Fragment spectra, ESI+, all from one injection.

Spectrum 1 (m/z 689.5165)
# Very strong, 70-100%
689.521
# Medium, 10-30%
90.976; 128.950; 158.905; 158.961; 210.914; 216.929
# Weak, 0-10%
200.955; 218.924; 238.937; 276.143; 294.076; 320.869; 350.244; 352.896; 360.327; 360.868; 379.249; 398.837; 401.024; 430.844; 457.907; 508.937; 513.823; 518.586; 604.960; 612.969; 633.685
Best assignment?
Likely inorganic or metal-containing ion. Estimated probability 0.65. Retention 6.3 min.

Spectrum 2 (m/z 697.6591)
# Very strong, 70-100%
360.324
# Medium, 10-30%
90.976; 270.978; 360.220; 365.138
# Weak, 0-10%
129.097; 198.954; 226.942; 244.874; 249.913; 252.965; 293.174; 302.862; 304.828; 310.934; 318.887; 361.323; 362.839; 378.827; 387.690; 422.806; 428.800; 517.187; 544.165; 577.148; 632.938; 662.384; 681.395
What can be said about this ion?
The ion is C44H86N2NaO2+. A better scan would help confirm this. Estimated probability 0.94. Retention 6.4 min.
Peak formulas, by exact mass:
  360.324: C22H43NNaO+
  361.323: C23H41N2O+

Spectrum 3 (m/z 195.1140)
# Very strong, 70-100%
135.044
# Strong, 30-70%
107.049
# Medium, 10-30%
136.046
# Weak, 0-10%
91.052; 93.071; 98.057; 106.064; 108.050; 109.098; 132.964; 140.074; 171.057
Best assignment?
Ion formula probably C10H15N2O2+. A better scan would help confirm this. Estimated probability 0.67. Retention 5.8 min.
Peak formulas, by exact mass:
  93.071: C7H9+
  106.064: C7H8N+
  107.049: C7H7O+
  135.044: C8H7O2+
Chance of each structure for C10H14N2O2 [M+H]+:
  7% 4-[(2-aminoethylamino)methyl]benzoic acid, NCCNCc1ccc(C(=O)O)cc1
  3% 2-aminoethyl 4-(aminomethyl)benzoate, NCCOC(=O)c1ccc(CN)cc1
  90% other

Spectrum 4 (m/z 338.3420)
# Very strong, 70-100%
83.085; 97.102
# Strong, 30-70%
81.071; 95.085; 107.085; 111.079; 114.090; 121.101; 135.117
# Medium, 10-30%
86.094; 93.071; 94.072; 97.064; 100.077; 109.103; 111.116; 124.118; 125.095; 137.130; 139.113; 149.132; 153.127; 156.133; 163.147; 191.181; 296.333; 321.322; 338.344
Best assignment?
C22H44NO+; most likely C22H43NO as [M+H]+. No structure assigned. Likely class: Fatty Acyls. Estimated probability 0.96. Retention 6.4 min.
Peak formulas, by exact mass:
  81.071: C6H9+
  83.085: C6H11+
  93.071: C7H9+
  95.085: C7H11+
  97.064: C6H9O+
  97.102: C7H13+
  107.085: C8H11+
  111.116: C8H15+
  121.101: C9H13+
  135.117: C10H15+
  149.132: C11H17+
  153.127: C10H17O+
  338.344: C22H44NO+ (precursor)

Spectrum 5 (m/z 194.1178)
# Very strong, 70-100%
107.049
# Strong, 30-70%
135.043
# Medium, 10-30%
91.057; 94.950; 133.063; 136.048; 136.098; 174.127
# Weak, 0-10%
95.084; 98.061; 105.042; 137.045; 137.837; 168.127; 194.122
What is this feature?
The ion is C11H16NO2+. A better scan would help confirm this. Estimated probability 0.98. Retention 6.1 min.
Peak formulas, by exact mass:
  98.061: C5H8NO+
  107.049: C7H7O+
  135.043: C8H7O2+
Chance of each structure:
  13% (4-carboxyphenyl)methyl-trimethylazanium, C[N+](C)(C)Cc1ccc(C(=O)O)cc1 as [M]+
  3% 2-phenyl-2-(trimethylazaniumyl)acetate, C[N+](C)(C)C(C(=O)[O-])c1ccccc1 as [M+H]+
  3% C[N+](C)(C)CC(=O)c1ccc(O)cc1 as [M]+ (in silico)
  81% other

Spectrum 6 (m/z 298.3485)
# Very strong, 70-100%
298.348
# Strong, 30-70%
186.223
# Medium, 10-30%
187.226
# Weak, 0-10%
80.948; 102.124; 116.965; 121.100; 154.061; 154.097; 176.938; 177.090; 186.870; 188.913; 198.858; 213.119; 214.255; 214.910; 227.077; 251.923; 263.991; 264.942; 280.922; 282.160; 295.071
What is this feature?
The ion is C20H44N+. A better scan would help confirm this. Retention 5.8 min.

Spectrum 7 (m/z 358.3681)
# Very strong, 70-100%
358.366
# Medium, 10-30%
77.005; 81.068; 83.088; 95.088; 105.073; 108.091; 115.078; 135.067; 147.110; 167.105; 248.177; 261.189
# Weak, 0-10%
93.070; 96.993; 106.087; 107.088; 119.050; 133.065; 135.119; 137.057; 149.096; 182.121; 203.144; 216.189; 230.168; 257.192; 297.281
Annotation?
Ion formula probably C22H48NO2+. Some main peaks are unassigned, so the spectrum may be mixed. Retention 6.3 min.

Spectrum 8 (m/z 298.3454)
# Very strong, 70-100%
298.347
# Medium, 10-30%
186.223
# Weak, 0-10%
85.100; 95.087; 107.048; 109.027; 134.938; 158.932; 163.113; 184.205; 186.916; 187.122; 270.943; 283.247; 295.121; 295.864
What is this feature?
The ion is C20H44N+. A better scan would help confirm this. Retention 5.8 min.

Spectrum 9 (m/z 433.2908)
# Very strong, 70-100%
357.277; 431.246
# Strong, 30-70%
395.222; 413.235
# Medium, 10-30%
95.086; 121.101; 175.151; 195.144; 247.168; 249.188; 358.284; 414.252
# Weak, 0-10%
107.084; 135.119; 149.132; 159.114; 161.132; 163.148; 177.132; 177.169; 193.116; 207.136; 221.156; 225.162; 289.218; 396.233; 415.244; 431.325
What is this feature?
Ion formula probably C24H42NaO5+. This ion alone may not settle the call. Some main peaks are unassigned, so the spectrum may be mixed. Retention 6.0 min.

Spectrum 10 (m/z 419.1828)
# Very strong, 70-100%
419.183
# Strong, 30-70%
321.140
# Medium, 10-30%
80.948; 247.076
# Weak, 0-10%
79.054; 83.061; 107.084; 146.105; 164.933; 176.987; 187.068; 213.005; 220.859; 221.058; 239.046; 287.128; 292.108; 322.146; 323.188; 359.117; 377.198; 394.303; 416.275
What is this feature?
By mass alone: 83.061 C4H7N2+, 79.054 C6H7+. Retention 6.5 min.

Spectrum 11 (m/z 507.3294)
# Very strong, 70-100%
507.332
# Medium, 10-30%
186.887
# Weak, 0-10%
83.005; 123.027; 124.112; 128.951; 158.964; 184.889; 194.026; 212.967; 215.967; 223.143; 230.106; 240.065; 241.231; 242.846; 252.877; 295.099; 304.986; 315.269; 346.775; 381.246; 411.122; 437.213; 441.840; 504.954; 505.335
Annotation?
Ion formula probably C29H47O7+. A better scan would help confirm this. Retention 6.6 min.

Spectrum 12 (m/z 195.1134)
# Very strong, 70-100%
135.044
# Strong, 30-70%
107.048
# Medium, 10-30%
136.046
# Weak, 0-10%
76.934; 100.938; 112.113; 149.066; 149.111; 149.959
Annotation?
The ion is C10H15N2O2+. A better scan would help confirm this. Estimated probability 0.97. Retention 5.2 min.
Peak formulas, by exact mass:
  107.048: C7H7O+
  112.113: C7H14N+
  135.044: C8H7O2+
Chance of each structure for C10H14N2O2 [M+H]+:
  5% 2-aminoethyl 4-(aminomethyl)benzoate, NCCOC(=O)c1ccc(CN)cc1
  3% N-(2-aminoethyl)-2-(4-hydroxyphenyl)acetamide, NCCNC(=O)Cc1ccc(O)cc1
  3% 4-[(2-aminoethylamino)methyl]benzoic acid, NCCNCc1ccc(C(=O)O)cc1
  89% other

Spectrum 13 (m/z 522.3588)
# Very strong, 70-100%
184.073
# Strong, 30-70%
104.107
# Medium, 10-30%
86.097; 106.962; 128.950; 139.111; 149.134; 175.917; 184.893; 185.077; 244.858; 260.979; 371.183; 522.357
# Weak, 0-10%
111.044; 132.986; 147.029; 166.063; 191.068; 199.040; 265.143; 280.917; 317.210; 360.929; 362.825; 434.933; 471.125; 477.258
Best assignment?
The ion is C26H53NO7P+. Likely class: Glycerophospholipids. A better scan would help confirm this. Estimated probability 0.97. Retention 6.3 min.
Peak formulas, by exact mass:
  86.097: C5H12N+
  104.107: C5H14NO+
  111.044: C6H7O2+
  139.111: C9H15O+
  166.063: C5H13NO3P+
  184.073: C5H15NO4P+
  265.143: C15H21O4+
  522.357: C26H53NO7P+ (precursor)

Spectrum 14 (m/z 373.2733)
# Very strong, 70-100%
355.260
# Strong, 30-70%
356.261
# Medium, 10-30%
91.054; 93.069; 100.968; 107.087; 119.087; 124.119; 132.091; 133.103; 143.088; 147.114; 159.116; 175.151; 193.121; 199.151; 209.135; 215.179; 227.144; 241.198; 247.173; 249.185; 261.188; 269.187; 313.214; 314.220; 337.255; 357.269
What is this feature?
The ion is C24H37O3+. Retention 5.6 min.

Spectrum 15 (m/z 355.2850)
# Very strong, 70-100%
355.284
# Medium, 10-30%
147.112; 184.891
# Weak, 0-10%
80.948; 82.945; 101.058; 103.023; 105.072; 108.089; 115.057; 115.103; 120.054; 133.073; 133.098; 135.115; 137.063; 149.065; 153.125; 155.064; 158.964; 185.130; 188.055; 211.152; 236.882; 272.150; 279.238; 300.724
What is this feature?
Ion formula probably C21H39O4+. A better scan would help confirm this. Retention 6.7 min.

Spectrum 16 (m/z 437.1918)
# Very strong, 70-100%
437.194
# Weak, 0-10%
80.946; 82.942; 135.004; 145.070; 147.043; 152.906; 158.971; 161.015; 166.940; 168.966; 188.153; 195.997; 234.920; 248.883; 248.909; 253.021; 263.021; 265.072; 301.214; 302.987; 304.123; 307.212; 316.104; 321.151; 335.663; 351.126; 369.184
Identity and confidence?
Ion formula probably C24H30NaO6+. A better scan would help confirm this. Retention 5.5 min.

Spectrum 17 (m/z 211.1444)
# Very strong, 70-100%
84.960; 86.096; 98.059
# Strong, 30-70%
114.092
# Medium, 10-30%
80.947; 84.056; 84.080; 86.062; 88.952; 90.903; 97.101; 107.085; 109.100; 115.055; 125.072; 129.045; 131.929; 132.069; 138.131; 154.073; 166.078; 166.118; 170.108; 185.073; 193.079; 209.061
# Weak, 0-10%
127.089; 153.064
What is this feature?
Ion formula probably C11H19N2O2+. Retention 5.6 min.

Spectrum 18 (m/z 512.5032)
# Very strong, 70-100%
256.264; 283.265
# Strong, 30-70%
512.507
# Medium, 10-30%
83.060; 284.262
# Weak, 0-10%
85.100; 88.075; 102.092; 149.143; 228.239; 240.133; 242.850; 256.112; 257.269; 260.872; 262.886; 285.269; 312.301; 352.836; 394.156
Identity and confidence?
The ion is C32H66NO3+. A better scan would help confirm this. Estimated probability 0.91. Retention 6.7 min.
Peak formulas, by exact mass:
  256.264: C16H34NO+
  283.265: C18H35O2+
  512.507: C32H66NO3+ (precursor)

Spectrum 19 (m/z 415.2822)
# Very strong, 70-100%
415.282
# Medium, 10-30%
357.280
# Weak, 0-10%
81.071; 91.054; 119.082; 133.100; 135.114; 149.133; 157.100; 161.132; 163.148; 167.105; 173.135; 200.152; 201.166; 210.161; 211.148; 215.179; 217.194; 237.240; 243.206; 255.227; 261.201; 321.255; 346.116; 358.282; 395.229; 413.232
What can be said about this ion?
[M+Na]+ of C24H40O4; a weak lead is ChenoDeoxyCholic acid, CC(CCC(=O)O)C1CCC2C3C(O)CC4CC(O)CCC4(C)C3CCC12C or something close to it. Likely class: Steroids and steroid derivatives. Estimated probability 0.69. Retention 5.9 min.
Peak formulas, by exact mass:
  91.054: C7H7+
  149.133: C11H17+
  157.100: C12H13+
  161.132: C12H17+
  163.148: C12H19+
  167.105: C8H16NaO2+
  211.148: C16H19+
  215.179: C16H23+
  217.194: C16H25+
  357.280: C24H37O2+
  415.282: C24H40NaO4+ (precursor)
Chance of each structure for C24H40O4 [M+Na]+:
  7% ChenoDeoxyCholic acid, CC(CCC(=O)O)C1CCC2C3C(O)CC4CC(O)CCC4(C)C3CCC12C
  6% Deoxycholic acid, CC(CCC(=O)O)C1CCC2C3CCC4CC(O)CCC4(C)C3CC(O)C12C
  5% Hyodeoxycholic acid, CC(CCC(=O)O)C1CCC2C3CC(O)C4CC(O)CCC4(C)C3CCC12C
  4% 1beta,3alpha-Dihydroxy-5beta-cholan-24-oic Acid, CC(CCC(=O)O)C1CCC2C3CCC4CC(O)CC(O)C4(C)C3CCC12C
  78% other

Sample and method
Source given for the study: multiple bacteria species
Mass spectrometer: maXis
Method: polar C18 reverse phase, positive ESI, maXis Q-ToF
Time: 72 h anaerobic incubation
Material: bacterial culture
Extract: methanol
Medium: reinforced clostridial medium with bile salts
Strain: Stomatobaculum longum ACC2
Study: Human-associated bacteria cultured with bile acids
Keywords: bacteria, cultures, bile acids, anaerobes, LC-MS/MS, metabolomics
